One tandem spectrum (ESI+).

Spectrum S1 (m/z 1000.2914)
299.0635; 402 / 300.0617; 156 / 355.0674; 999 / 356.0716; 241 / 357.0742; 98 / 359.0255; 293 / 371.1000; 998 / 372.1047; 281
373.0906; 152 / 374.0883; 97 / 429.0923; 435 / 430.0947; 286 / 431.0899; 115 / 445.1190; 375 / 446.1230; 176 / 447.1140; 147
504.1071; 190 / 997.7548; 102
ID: Likely siloxane background ion. tR 11.4 min.

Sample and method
Species: Homo sapiens
Mass spectrometer: maXis
Extract: ethyl acetate and methanol
Material: sputum
Method: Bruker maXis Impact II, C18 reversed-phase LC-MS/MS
Clinical group: cystic fibrosis
Data set: Longitudinal CF Sputum Samples
